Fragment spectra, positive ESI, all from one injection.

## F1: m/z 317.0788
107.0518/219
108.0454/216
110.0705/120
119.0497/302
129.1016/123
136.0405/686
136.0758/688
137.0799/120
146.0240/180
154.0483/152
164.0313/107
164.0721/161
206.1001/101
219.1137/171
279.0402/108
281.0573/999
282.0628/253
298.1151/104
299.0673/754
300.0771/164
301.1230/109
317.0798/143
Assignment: Best ion formula, uncertain: C15H13N2O6+. This scan alone may not settle the call. RT 167 s.

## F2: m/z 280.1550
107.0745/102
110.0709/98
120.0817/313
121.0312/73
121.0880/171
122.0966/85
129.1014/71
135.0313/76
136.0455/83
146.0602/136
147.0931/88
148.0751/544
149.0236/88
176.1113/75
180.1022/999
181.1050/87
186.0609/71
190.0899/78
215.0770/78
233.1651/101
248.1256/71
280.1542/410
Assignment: Fragments: 180.1022 C10H14NO2+, 148.0751 C9H10NO+, 146.0602 C9H8NO+, 120.0817 C8H10N+. Best ion formula, uncertain: C15H22NO4+. Confidence 0.87. RT 168 s.

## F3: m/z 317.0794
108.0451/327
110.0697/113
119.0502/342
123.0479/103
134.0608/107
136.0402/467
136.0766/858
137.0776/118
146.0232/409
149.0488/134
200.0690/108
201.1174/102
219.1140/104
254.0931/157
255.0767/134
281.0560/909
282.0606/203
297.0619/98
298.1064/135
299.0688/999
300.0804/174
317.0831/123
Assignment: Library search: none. Formula: undetermined. Precursor loses H2O to 299.0688, 2 H2O to 281.0560. Low-mass fragments fit 108.0451 C6H6NO+. RT 169 s.

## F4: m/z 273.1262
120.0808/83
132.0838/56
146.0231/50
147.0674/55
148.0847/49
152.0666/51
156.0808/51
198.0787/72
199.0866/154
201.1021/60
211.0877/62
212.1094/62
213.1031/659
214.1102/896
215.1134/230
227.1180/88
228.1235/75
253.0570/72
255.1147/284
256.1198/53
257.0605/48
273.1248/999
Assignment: Ion C15H17N2O3+, likely [M+H]+ of C15H16N2O3; structure open. This scan alone may not settle the call. Confidence 0.71. RT 169 s.
Possible structures for C15H16N2O3 [M+H]+ (probability): 5-acetamido-2-(2,5-dimethylpyrrol-1-yl)benzoic acid, CC(=O)Nc1ccc(-n2c(C)ccc2C)c(C(=O)O)c1 0.13; something else 0.87

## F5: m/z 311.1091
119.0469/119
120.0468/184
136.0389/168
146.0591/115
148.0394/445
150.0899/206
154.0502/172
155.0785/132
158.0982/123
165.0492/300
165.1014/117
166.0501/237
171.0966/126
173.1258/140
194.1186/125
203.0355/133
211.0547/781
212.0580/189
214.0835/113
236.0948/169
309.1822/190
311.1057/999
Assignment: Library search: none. Formula: undetermined. Precursor loses C6H10O4 to 165.0492. RT 169 s.

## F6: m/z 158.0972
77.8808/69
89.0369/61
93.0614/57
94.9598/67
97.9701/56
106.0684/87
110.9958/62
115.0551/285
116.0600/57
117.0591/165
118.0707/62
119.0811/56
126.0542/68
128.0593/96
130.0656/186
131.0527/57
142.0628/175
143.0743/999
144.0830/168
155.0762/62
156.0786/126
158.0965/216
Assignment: Fragment formulas: 130.0656 C9H8N+, 115.0551 C9H7+. Ion formula C11H12N+; adduct and structure open. May be an in-source fragment. RT 170 s.

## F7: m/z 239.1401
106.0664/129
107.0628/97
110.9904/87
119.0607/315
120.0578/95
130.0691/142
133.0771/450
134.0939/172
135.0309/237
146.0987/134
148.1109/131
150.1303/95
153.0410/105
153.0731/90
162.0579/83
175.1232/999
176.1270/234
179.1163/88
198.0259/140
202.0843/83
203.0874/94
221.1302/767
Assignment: Ion C12H19N2O3+, likely [M+H]+ of C12H18N2O3; structure open. This scan alone may not settle the call. Confidence 0.80. RT 170 s.

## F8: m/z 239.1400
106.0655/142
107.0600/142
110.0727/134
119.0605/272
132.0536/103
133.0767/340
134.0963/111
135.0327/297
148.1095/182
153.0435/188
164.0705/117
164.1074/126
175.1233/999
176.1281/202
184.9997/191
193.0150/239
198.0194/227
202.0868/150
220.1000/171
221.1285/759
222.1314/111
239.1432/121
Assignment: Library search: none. Candidate ion formulas, none certain: C10H24O4P+ (40% of fragment height); C12H19N2O3+ (63% of fragment height). Top candidate: [M+H]+ of C10H23O4P. Precursor loses H2O to 221.1285, CH2O2 + H2O to 175.1233. RT 172 s.

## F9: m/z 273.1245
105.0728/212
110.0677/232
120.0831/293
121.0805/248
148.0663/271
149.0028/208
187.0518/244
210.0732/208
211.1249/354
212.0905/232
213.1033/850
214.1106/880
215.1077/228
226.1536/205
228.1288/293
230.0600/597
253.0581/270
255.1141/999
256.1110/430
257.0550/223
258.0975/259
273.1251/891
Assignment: Main product ions: 255.1141 C15H15N2O2+, 213.1033 C13H13N2O+. Best ion formula, uncertain: C15H17N2O3+. RT 174 s.

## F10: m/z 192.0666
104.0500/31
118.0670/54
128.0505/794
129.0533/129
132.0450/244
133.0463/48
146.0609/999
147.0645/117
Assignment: Best ion formula, uncertain: C10H10NO3+. This scan alone may not settle the call. Confidence 0.51. RT 181 s.

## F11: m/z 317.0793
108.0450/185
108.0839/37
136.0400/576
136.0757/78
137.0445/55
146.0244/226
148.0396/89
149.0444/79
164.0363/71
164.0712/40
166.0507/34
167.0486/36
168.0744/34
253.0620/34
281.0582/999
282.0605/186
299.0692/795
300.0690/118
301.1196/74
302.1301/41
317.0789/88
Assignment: Fragment formulas: 148.0396 C8H6NO2+, 136.0400 C7H6NO2+, 108.0450 C6H6NO+. Ion C15H13N2O6+, likely [M+H]+ of C15H12N2O6; structure open. RT 181 s.

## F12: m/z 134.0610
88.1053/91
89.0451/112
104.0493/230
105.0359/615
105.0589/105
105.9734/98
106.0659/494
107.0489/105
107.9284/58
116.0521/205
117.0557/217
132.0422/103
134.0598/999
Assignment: Best ion formula, uncertain: C8H8NO+. This scan alone may not settle the call. RT 183 s.

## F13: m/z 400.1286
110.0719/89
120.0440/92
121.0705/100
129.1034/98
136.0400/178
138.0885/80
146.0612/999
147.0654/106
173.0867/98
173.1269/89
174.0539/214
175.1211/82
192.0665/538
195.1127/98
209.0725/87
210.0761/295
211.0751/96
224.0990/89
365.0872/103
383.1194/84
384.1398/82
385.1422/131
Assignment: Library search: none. Candidate ion formulas, none certain: C15H22N5O6S+ (88% of fragment height). Low-mass fragments fit 129.1034 C6H13N2O+. RT 184 s.

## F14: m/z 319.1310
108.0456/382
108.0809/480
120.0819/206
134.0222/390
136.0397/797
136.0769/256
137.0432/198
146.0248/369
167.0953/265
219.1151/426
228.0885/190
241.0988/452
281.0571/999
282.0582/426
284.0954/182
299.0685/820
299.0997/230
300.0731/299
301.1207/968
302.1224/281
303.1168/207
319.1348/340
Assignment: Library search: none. Formula: undetermined. Precursor loses H2O to 301.1207. Low-mass fragments fit 108.0809 C7H10N+. RT 184 s.

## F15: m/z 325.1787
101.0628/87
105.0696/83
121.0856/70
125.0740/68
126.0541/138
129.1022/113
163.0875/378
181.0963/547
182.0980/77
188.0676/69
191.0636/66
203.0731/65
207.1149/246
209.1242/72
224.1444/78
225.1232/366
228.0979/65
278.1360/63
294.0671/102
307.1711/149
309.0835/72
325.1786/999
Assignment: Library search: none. Formula: undetermined. Low-mass fragments fit 121.0856 C5H13O3+, 105.0696 C8H9+. RT 188 s.

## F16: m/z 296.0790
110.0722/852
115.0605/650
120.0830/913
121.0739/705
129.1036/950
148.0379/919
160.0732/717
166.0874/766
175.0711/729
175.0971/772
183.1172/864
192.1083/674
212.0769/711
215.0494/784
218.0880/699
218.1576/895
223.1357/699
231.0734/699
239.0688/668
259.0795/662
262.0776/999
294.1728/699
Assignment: Best ion formula, uncertain: C13H14NO7+. This ion alone may not settle the call. Some main peaks are unassigned, so the spectrum may be mixed. RT 189 s.

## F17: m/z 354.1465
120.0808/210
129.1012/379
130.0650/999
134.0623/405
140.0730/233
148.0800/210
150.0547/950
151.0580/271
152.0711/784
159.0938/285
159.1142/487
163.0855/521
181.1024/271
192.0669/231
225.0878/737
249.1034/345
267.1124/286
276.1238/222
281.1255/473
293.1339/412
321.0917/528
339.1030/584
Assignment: Ion C19H20N3O4+, likely [M+H]+ of C19H19N3O4; structure open. This scan alone may not settle the call. Confidence 0.74. RT 191 s.
Possible structures for C19H19N3O4 [M+H]+ (probability): Cc1ncc(CO)c(C2NC(C(=O)O)Cc3c2[nH]c2ccccc32)c1O 0.33; Cc1ncc(CO)c(C=NC(Cc2c[nH]c3ccccc23)C(=O)O)c1O 0.07; something else 0.60

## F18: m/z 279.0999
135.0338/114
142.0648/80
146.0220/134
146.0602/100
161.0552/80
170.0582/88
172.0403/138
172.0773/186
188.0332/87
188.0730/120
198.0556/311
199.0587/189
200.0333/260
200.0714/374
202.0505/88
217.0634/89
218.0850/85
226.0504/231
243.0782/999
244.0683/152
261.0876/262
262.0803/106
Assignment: Likely metal adduct ion. Confidence 0.65. RT 192 s.

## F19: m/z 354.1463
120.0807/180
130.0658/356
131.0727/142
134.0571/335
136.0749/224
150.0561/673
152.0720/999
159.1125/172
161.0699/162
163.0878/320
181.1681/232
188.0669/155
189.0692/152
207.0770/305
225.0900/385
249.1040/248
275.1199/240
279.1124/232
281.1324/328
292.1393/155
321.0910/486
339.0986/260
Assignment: Likely metal adduct ion. Confidence 0.52. RT 193 s.

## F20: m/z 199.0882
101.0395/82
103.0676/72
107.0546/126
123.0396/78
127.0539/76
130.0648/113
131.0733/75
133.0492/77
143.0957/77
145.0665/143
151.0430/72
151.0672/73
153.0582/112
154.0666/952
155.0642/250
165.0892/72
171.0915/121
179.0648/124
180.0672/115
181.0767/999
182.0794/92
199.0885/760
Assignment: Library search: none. Formula: undetermined. Precursor loses H2O to 181.0767, CO to 171.0915, CH3NO to 154.0666. Low-mass fragments fit 130.0648 C9H8N+, 127.0539 C10H7+. RT 197 s.

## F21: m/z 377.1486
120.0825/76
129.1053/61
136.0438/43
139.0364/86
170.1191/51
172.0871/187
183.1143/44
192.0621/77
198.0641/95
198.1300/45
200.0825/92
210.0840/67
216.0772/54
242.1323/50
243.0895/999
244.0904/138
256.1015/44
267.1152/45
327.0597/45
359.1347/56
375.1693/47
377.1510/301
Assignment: [M+H]+ of C17H20N4O6; best candidate, uncertain: Riboflavin, Cc1cc2nc3c(=O)[nH]c(=O)nc-3n(CC(O)C(O)C(O)CO)c2cc1C. Class: Pteridines and derivatives. This scan alone may not settle the call. Confidence 0.67. RT 197 s.
Possible structures for C17H20N4O6 [M+H]+ (probability): Riboflavin, Cc1cc2nc3c(=O)[nH]c(=O)nc-3n(CC(O)C(O)C(O)CO)c2cc1C 0.67; Cc1cc2nc(-c3nnco3)c(=O)n(CC(O)C(O)C(O)CO)c2cc1C 0.06; Cc1cc2nc3[nH]c(=O)n(CC(O)C(O)C(O)CO)c(=O)c3nc2cc1C 0.03; Cc1cccc2c1nc1c(=O)n(C)c(=O)nc-1n2CC(O)C(O)C(O)CO 0.03; something else 0.21

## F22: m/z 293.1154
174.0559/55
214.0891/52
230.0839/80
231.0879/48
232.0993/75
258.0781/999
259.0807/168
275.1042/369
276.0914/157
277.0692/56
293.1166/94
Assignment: Best ion formula, uncertain: C14H17N2O5+. This scan alone may not settle the call. RT 202 s.

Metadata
Sample origin: Homo sapiens
Instrument: maXis
Study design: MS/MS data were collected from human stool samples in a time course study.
Run details: method: maXis instrument, MS/MS; material: stool
Data set: Human Stool Study from Human Stool
Accession: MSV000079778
